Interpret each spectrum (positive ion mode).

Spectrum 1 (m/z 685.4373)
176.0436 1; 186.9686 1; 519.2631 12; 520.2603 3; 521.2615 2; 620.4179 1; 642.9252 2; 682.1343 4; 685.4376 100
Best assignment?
Ion formula probably C42H63NaO4P+. Another ion of the same compound would help confirm this. Observed at 6.5 min.

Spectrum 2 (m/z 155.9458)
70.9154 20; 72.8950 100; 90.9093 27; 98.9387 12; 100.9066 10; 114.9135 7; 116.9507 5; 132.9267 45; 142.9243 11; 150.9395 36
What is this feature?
Reads as inorganic or metal-containing ion. (p = 0.80). Observed at 9.5 min.

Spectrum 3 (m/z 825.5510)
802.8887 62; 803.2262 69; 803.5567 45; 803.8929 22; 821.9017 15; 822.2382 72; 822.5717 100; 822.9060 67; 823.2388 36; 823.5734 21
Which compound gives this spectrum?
No annotation. Observed at 8.1 min.

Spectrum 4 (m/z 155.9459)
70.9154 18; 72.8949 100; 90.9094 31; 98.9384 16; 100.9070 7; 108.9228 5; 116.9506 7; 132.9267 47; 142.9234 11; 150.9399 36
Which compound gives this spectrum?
Reads as inorganic or metal-containing ion. (p = 0.80). Observed at 9.5 min.

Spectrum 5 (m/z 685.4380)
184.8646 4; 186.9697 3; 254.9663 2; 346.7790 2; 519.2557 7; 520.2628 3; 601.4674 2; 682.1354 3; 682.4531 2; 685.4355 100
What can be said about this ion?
Ion formula probably C42H63NaO4P+. Another ion of the same compound would help confirm this. Observed at 6.9 min.

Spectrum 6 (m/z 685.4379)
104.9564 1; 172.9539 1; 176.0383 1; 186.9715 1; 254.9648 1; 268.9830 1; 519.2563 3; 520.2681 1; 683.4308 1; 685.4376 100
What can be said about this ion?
Ion formula probably C42H63NaO4P+. Another ion of the same compound would help confirm this. Observed at 8.1 min.

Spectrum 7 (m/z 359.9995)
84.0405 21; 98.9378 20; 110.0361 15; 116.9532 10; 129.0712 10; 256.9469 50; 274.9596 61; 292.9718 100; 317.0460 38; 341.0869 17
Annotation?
Reads as inorganic or metal-containing ion. (p = 0.80). Observed at 9.9 min.

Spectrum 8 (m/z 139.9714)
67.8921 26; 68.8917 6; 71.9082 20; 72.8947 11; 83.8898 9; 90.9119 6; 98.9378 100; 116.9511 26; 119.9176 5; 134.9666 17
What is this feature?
Reads as inorganic or metal-containing ion. (p = 0.80). Observed at 9.7 min.

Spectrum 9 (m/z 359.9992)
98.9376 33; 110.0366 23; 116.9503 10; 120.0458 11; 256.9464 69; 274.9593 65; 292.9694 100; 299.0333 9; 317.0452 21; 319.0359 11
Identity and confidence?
Reads as inorganic or metal-containing ion. (p = 0.80). Observed at 9.8 min.

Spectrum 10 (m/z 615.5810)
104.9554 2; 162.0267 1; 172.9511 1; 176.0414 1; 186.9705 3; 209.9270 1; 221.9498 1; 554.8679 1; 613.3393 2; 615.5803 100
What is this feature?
Reads as inorganic or metal-containing ion. (p = 0.65). Observed at 9.0 min.

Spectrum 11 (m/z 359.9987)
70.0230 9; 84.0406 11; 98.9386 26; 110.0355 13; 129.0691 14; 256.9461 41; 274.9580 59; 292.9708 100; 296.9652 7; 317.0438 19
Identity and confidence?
Reads as inorganic or metal-containing ion. (p = 0.80). Observed at 9.8 min.

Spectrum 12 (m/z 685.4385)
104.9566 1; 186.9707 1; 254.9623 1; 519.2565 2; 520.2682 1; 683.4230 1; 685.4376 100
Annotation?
Ion formula probably C42H63NaO4P+. Another ion of the same compound would help confirm this. Observed at 8.1 min.

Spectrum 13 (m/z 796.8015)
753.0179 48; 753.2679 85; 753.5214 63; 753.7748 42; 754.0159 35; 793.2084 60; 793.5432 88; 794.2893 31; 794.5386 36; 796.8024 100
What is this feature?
No annotation. Observed at 7.8 min.

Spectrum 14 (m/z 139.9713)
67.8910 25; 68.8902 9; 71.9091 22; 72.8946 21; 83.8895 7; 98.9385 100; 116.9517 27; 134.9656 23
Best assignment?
Reads as inorganic or metal-containing ion. (p = 0.80). Observed at 9.7 min.

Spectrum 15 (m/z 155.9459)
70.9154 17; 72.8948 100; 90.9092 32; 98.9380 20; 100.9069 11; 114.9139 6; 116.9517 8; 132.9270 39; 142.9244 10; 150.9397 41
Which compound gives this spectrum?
Reads as inorganic or metal-containing ion. (p = 0.80). Observed at 9.6 min.

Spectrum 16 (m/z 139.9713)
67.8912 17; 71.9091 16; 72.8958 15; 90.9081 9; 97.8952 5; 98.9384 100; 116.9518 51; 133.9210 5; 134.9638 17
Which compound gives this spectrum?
Reads as inorganic or metal-containing ion. (p = 0.80). Observed at 9.6 min.

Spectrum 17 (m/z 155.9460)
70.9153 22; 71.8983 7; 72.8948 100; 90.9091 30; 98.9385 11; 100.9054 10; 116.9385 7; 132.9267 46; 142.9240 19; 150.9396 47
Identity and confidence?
Reads as inorganic or metal-containing ion. (p = 0.80). Observed at 9.5 min.

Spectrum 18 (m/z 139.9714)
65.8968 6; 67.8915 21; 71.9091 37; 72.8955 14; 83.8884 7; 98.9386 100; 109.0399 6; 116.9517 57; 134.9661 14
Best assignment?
Reads as inorganic or metal-containing ion. (p = 0.80). Observed at 9.6 min.

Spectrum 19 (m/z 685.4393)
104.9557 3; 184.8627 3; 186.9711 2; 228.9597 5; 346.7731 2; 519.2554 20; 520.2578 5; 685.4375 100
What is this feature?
Ion formula probably C42H63NaO4P+. Another ion of the same compound would help confirm this. Observed at 6.5 min.

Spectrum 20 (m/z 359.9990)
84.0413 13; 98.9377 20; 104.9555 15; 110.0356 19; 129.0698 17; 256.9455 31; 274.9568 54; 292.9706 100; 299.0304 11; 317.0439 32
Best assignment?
Reads as inorganic or metal-containing ion. (p = 0.80). Observed at 9.8 min.

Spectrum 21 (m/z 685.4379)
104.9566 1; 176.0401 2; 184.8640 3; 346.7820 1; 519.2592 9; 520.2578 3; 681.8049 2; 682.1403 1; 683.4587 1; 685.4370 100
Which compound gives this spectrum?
Ion formula probably C42H63NaO4P+. Another ion of the same compound would help confirm this. Observed at 6.8 min.

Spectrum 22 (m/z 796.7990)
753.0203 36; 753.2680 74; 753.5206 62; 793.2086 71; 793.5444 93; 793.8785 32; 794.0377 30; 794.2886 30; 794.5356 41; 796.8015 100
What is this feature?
Unassigned. Observed at 8.0 min.

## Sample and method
Species: Paenibacillus
Acquired on: impact HD
Treatment: coffee extract
Time: 96 h
Material: bacterial culture extract
Medium: Nutrient Broth
Title: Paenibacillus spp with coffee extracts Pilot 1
